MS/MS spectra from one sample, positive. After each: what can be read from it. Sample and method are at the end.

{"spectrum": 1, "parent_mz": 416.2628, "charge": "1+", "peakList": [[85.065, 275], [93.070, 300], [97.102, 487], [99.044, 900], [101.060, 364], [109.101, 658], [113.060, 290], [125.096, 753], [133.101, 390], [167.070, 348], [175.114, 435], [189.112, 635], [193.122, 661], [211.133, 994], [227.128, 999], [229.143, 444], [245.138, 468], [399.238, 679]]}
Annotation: Ion C21H38NO7+, likely [M+NH4]+ of C21H34O7; structure open. Retention time: 259 s.
Annotated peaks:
  399.238 = C21H35O7+ (NH3 lost)
  245.138 = C12H21O5+ (C9H17NO2 lost)
  229.143 = C12H21O4+ (C9H17NO3 lost)
  227.128 = C12H19O4+ (C9H19NO3 lost)
  211.133 = C12H19O3+
  193.122 = C12H17O2+
  189.112 = C9H17O4+
  167.070 = C9H11O3+
  125.096 = C8H13O+
  113.060 = C6H9O2+
  109.101 = C8H13+
  101.060 = C5H9O2+
  99.044 = C5H7O2+
  97.102 = C7H13+
  93.070 = C7H9+
  85.065 = C5H9O+

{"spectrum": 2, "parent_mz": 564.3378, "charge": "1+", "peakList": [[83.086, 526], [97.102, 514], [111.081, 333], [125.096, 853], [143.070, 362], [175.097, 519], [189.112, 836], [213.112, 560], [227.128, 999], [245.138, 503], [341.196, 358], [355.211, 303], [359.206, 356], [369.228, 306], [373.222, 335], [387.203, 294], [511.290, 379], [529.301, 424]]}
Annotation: Best ion formula, uncertain: C27H50NO11+. Retention time: 268 s.
Annotated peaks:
  529.301 = C27H45O10+ (H2O + NH3 lost)
  511.290 = C27H43O9+ (2 H2O + NH3 lost)
  387.203 = C19H31O8+ (C8H19NO3 lost)
  373.222 = C19H33O7+ (C8H17NO4 lost)
  369.228 = C20H33O6+ (C7H17NO5 lost)
  359.206 = C18H31O7+
  355.211 = C19H31O6+
  341.196 = C18H29O6+
  245.138 = C12H21O5+
  227.128 = C12H19O4+
  213.112 = C11H17O4+
  189.112 = C9H17O4+
  175.097 = C8H15O4+
  143.070 = C7H11O3+
  125.096 = C8H13O+
  111.081 = C7H11O+
  97.102 = C7H13+
  83.086 = C6H11+

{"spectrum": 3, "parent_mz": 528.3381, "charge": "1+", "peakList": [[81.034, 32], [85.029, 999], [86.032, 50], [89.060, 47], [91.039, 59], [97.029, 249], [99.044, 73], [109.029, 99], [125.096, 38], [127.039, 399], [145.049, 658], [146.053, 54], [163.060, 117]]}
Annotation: Tentatively CCCCCCCCCCCCOC1OC(CO)C(OC2OC(CO)C(O)C(O)C2O)C(O)C1O or a related isomer (C24H46O11, [M+NH4]+). Retention time: 266 s.
Structure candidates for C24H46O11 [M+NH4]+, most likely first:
  CCCCCCCCCCCCOC1OC(COC2OC(CO)C(O)C(O)C2O)C(O)C(O)C1O (6%)
  CCCCCCCCCCCCOC1OC(CO)C(OC2OC(CO)C(O)C(O)C2O)C(O)C1O (4%)
  something else (90%)
Annotated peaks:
  163.060 = C6H11O5+
  145.049 = C6H9O4+
  127.039 = C6H7O3+
  109.029 = C6H5O2+
  99.044 = C5H7O2+
  97.029 = C5H5O2+
  91.039 = C3H7O3+
  89.060 = C4H9O2+
  85.029 = C4H5O2+

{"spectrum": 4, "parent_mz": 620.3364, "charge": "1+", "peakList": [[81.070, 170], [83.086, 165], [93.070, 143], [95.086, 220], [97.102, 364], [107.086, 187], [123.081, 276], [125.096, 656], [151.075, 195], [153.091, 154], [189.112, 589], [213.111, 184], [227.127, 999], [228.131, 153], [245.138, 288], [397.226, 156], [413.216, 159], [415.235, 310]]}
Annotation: Best ion formula, uncertain: C30H51O13+. The selected precursor is its M+1 isotope peak. Retention time: 266 s.

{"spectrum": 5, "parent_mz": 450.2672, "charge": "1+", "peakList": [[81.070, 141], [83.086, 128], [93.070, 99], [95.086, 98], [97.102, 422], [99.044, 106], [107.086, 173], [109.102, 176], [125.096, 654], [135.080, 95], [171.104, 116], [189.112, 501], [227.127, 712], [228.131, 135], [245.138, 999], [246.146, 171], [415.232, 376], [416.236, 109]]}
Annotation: Best ion formula, uncertain: C21H40NO9+. Retention time: 267 s.
Annotated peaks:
  415.232 = C21H35O8+ (H2O + NH3 lost)
  245.138 = C12H21O5+
  227.127 = C12H19O4+
  189.112 = C9H17O4+
  171.104 = C12H13N+•
  135.080 = C9H11O+
  125.096 = C8H13O+
  109.102 = C8H13+
  107.086 = C8H11+
  99.044 = C5H7O2+
  97.102 = C7H13+
  95.086 = C7H11+
  93.070 = C7H9+
  83.086 = C6H11+
  81.070 = C6H9+

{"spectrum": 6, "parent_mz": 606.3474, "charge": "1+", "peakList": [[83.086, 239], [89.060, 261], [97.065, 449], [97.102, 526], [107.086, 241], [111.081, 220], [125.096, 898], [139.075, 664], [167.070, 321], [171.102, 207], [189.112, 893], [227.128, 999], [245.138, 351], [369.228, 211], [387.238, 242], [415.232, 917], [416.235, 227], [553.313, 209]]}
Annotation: Best ion formula, uncertain: C29H52NO12+. Retention time: 262 s.
Annotated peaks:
  415.232 = C21H35O8+ (C8H17NO4 lost)
  387.238 = C20H35O7+
  369.228 = C20H33O6+
  245.138 = C12H21O5+
  227.128 = C12H19O4+
  189.112 = C9H17O4+
  171.102 = C9H15O3+
  167.070 = C9H11O3+
  139.075 = C8H11O2+
  125.096 = C8H13O+
  111.081 = C7H11O+
  107.086 = C8H11+
  97.102 = C7H13+
  97.065 = C6H9O+
  89.060 = C4H9O2+
  83.086 = C6H11+

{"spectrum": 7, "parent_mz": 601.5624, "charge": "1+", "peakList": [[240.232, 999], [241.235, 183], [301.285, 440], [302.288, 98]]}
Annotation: Best ion formula, uncertain: C34H73N4O4+. Retention time: 264 s.
Structure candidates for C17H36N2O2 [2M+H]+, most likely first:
  lauramidopropyl dimethylamine oxide, CCCCCCCCCCCC(=O)NCCC[N+](C)(C)[O-] (30%)
  something else (70%)
Annotated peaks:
  301.285 = C17H37N2O2+
  240.232 = C15H30NO+

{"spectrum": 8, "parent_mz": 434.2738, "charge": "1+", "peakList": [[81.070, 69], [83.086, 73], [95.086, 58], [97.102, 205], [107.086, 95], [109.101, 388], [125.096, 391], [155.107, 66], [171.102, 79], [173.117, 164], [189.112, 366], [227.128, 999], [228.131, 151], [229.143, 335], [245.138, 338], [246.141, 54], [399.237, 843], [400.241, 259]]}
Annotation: Ion C21H40NO8+, likely [M+NH4]+ of C21H36O8; structure open. Retention time: 266 s.
Annotated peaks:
  399.237 = C21H35O7+ (H2O + NH3 lost)
  245.138 = C12H21O5+ (C9H19NO3 lost)
  229.143 = C12H21O4+
  227.128 = C12H19O4+
  189.112 = C9H17O4+
  173.117 = C9H17O3+
  171.102 = C9H15O3+
  155.107 = C9H15O2+
  125.096 = C8H13O+
  109.101 = C8H13+
  107.086 = C8H11+
  97.102 = C7H13+
  95.086 = C7H11+
  83.086 = C6H11+
  81.070 = C6H9+

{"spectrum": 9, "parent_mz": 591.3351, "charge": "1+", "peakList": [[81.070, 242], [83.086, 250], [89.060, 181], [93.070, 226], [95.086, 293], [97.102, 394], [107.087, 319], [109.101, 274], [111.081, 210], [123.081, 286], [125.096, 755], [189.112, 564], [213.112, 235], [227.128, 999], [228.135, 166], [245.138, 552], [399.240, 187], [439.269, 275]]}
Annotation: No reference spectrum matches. Formula: undetermined. Low-mass fragments fit 125.096 C8H13O+, 123.081 C8H11O+, 111.081 C7H11O+, 109.101 C8H13+, 97.102 C7H13+, 95.086 C7H11+, 93.070 C7H9+, 89.060 C4H9O2+, 83.086 C6H11+, 81.070 C6H9+. Retention time: 267 s.

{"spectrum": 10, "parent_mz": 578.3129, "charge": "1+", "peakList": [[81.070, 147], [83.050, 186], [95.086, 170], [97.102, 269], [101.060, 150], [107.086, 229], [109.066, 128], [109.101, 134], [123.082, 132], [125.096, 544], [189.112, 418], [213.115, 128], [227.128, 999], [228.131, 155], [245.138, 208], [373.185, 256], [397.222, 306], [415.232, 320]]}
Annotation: Best ion formula, uncertain: C27H48NO12+. Retention time: 270 s.
Annotated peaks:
  415.232 = C21H35O8+ (C6H13NO4 lost)
  397.222 = C21H33O7+ (C6H15NO5 lost)
  373.185 = C18H29O8+
  245.138 = C12H21O5+
  227.128 = C12H19O4+
  213.115 = C14H15NO+•
  189.112 = C9H17O4+
  125.096 = C8H13O+
  109.101 = C8H13+
  107.086 = C8H11+
  101.060 = C5H9O2+
  97.102 = C7H13+
  95.086 = C7H11+
  83.050 = C5H7O+
  81.070 = C6H9+

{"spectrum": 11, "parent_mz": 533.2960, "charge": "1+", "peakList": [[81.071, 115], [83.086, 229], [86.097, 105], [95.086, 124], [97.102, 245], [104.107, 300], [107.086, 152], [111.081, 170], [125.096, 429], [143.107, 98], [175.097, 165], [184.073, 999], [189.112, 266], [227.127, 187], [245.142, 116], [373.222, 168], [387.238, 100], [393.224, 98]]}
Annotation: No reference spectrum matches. Formula: undetermined. Losses from the precursor: C6H10O4 to 387.238. Low-mass fragments fit 143.107 C8H15O2+, 125.096 C8H13O+, 111.081 C7H11O+, 107.086 C8H11+, 104.107 C5H14NO+, 97.102 C7H13+, 95.086 C7H11+, 86.097 C5H12N+, 83.086 C6H11+. Retention time: 269 s.

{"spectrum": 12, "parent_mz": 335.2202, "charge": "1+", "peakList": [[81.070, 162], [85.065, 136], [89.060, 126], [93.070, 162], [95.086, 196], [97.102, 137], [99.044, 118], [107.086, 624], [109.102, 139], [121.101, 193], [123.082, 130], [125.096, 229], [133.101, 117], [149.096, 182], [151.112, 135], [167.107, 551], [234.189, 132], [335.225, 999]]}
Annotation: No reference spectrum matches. Formula: undetermined. Low-mass fragments fit 125.096 C8H13O+, 121.101 C9H13+, 109.102 C8H13+, 107.086 C8H11+, 99.044 C5H7O2+, 97.102 C7H13+, 95.086 C7H11+, 93.070 C7H9+, 89.060 C4H9O2+, 85.065 C5H9O+, 81.070 C6H9+. Retention time: 263 s.

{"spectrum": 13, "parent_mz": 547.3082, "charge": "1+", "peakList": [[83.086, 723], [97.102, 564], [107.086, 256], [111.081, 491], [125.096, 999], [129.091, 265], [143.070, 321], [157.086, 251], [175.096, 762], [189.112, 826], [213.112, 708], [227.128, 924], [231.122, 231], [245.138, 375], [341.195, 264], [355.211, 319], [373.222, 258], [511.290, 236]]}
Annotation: Best ion formula, uncertain: C27H47O11+. Retention time: 267 s.
Annotated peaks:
  511.290 = C27H43O9+ (2 H2O lost)
  373.222 = C19H33O7+ (C8H14O4 lost)
  355.211 = C19H31O6+ (C8H16O5 lost)
  341.195 = C18H29O6+
  245.138 = C12H21O5+
  231.122 = C11H19O5+
  227.128 = C12H19O4+
  213.112 = C11H17O4+
  189.112 = C9H17O4+
  175.096 = C8H15O4+
  157.086 = C8H13O3+
  143.070 = C7H11O3+
  129.091 = C7H13O2+
  125.096 = C8H13O+
  111.081 = C7H11O+
  107.086 = C8H11+
  97.102 = C7H13+
  83.086 = C6H11+

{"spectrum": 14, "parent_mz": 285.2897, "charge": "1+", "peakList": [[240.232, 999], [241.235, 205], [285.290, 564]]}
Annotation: Likely N-[3-(Dimethylamino)propyl]dodecanamide, CCCCCCCCCCCC(=O)NCCCN(C)C or a close isomer (C17H36N2O, [M+H]+). Class: Fatty Acyls. Retention time: 263 s.
Structure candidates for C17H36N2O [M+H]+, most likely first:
  N-[3-(Dimethylamino)propyl]dodecanamide, CCCCCCCCCCCC(=O)NCCCN(C)C (90%)
  something else (10%)
Annotated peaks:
  285.290 = precursor
  240.232 = C15H30NO+ (C2H7N lost)

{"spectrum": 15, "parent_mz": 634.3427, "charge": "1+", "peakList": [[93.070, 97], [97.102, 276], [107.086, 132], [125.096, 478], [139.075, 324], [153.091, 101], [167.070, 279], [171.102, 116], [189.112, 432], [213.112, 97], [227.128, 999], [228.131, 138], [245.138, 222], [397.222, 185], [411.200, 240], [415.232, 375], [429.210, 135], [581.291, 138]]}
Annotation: Best ion formula, uncertain: C30H52NO13+. Retention time: 269 s.
Annotated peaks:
  415.232 = C21H35O8+
  397.222 = C21H33O7+
  245.138 = C12H21O5+
  227.128 = C12H19O4+
  213.112 = C11H17O4+
  189.112 = C9H17O4+
  171.102 = C9H15O3+
  167.070 = C9H11O3+
  153.091 = C9H13O2+
  139.075 = C8H11O2+
  125.096 = C8H13O+
  107.086 = C8H11+
  97.102 = C7H13+
  93.070 = C7H9+

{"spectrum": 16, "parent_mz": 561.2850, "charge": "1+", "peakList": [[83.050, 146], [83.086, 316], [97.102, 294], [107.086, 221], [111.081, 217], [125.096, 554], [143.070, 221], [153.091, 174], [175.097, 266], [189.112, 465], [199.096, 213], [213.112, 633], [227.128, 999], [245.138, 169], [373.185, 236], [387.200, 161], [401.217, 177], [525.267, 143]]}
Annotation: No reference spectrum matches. Formula: undetermined. Low-mass fragments fit 143.070 C7H11O3+, 125.096 C8H13O+, 111.081 C7H11O+, 107.086 C8H11+, 97.102 C7H13+, 83.086 C6H11+, 83.050 C5H7O+. Retention time: 266 s.

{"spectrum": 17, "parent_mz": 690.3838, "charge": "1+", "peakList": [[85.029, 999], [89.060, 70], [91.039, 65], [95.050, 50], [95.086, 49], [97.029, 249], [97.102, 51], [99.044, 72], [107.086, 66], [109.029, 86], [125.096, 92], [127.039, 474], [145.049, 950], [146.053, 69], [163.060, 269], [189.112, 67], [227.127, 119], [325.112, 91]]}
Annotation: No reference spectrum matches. Formula candidates: C37H56NO11+, score 0.50. The first would be C37H52O11 as [M+NH4]+. Assuming C37H56NO11+: fragments: 325.112 C12H21O10+, 227.127 C12H19O4+, 189.112 C9H17O4+, 163.060 C6H11O5+, 145.049 C6H9O4+, 127.039 C6H7O3+, 125.096 C8H13O+, 109.029 C6H5O2+, 107.086 C8H11+, 99.044 C5H7O2+, 97.102 C7H13+, 97.029 C5H5O2+, 95.086 C7H11+, 95.050 C6H7O+, 91.039 C3H7O3+, 85.029 C4H5O2+. Retention time: 261 s.

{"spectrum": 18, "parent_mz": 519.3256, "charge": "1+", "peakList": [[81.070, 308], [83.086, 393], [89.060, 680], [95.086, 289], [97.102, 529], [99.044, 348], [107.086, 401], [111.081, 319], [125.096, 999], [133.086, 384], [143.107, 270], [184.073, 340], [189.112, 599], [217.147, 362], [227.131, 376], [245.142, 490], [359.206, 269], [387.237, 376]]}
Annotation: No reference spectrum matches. Formula candidates: C25H47N2O9+, score 0.22. Low-mass fragments fit 143.107 C8H15O2+, 125.096 C8H13O+, 111.081 C7H11O+, 107.086 C8H11+, 99.044 C5H7O2+, 97.102 C7H13+, 95.086 C7H11+, 89.060 C4H9O2+, 83.086 C6H11+, 81.070 C6H9+. Retention time: 261 s.

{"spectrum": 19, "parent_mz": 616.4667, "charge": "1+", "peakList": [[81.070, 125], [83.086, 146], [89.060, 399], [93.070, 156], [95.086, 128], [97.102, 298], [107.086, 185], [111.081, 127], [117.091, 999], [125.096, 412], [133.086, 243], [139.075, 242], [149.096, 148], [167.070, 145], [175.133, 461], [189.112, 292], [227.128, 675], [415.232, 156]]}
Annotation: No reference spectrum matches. Formula: undetermined. Low-mass fragments fit 125.096 C8H13O+, 117.091 C6H13O2+, 111.081 C7H11O+, 107.086 C8H11+, 97.102 C7H13+, 95.086 C7H11+, 93.070 C7H9+, 89.060 C4H9O2+, 83.086 C6H11+, 81.070 C6H9+. Retention time: 270 s.

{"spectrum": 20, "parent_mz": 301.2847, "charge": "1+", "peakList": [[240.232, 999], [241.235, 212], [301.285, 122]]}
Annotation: Likely lauramidopropyl dimethylamine oxide, CCCCCCCCCCCC(=O)NCCC[N+](C)(C)[O-] or a close isomer (C17H36N2O2, [M+H]+). Retention time: 269 s.
Structure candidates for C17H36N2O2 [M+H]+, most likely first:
  lauramidopropyl dimethylamine oxide, CCCCCCCCCCCC(=O)NCCC[N+](C)(C)[O-] (76%)
  something else (24%)
Annotated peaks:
  301.285 = precursor
  240.232 = C15H30NO+ (C2H7NO lost)

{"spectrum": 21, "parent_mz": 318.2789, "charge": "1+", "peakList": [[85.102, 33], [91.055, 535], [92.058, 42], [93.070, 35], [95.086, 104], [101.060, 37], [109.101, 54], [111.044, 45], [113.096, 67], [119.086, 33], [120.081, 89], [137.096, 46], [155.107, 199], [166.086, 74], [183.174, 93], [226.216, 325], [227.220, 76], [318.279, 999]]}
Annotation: Ion C21H36NO+, likely [M]+ of C21H36NO; structure open. Retention time: 260 s.
Structure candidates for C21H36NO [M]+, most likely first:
  CC(=O)CCCCCCCCCC[N+](C)(C)Cc1ccccc1 (in silico) (10%)
  something else (90%)
Annotated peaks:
  318.279 = precursor
  226.216 = C14H28NO+ (C7H8 lost)
  183.174 = C12H23O+ (C9H13N lost)
  137.096 = C9H13O+ (C12H23N lost)
  120.081 = C8H10N+ (C13H26O lost)
  119.086 = C9H11+ (C12H25NO lost)
  113.096 = C7H13O+
  109.101 = C8H13+
  95.086 = C7H11+
  93.070 = C7H9+
  91.055 = C7H7+
  85.102 = C6H13+

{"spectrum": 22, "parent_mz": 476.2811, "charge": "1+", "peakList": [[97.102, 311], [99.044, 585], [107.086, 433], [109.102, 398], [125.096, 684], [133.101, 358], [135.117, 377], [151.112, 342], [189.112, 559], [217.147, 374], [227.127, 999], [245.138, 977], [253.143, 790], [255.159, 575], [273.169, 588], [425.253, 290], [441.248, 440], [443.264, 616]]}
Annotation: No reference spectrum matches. Formula: undetermined. Low-mass fragments fit 135.117 C10H15+, 125.096 C8H13O+, 109.102 C8H13+, 107.086 C8H11+, 99.044 C5H7O2+, 97.102 C7H13+. Retention time: 266 s.

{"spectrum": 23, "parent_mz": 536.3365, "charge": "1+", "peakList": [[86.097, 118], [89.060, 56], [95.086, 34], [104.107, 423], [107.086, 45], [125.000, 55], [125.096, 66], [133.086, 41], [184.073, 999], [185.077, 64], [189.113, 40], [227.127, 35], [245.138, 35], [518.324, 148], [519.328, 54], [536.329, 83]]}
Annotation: Tentatively the lipid LPC 18:2;O (C26H50NO8P, [M+H]+). Retention time: 262 s.
Annotated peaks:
  536.329 = precursor
  518.324 = C26H49NO7P+ (H2O lost)
  184.073 = C5H15NO4P+
  125.096 = C8H13O+
  125.000 = C2H6O4P+
  107.086 = C8H11+
  104.107 = C5H14NO+
  89.060 = C4H9O2+
  86.097 = C5H12N+

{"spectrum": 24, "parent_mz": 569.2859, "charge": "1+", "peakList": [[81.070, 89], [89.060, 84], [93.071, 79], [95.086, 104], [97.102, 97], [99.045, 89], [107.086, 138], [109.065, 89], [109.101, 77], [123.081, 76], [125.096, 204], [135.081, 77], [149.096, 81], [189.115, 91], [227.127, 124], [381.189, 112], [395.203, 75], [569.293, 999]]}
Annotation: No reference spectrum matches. Formula: undetermined. Low-mass fragments fit 149.096 C10H13O+, 135.081 C9H11O+, 125.096 C8H13O+, 123.081 C8H11O+, 109.101 C8H13+, 109.065 C7H9O+, 107.086 C8H11+, 99.045 C5H7O2+, 97.102 C7H13+, 95.086 C7H11+, 89.060 C4H9O2+, 81.070 C6H9+. Retention time: 268 s.

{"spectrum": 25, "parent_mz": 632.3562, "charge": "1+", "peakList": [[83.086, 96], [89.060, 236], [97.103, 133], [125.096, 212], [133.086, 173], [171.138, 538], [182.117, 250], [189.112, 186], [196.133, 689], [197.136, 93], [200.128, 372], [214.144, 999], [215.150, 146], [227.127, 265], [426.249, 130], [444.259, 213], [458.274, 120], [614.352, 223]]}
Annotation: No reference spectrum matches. Formula: undetermined. Low-mass fragments fit 125.096 C8H13O+, 89.060 C4H9O2+, 83.086 C6H11+. Retention time: 259 s.

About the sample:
Listed for the study as a whole: Homo sapiens, environmental samples
MS platform: Orbitrap (Q-Exactive)
Preparation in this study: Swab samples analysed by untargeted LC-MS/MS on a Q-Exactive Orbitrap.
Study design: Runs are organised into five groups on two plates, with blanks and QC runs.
Material: swab
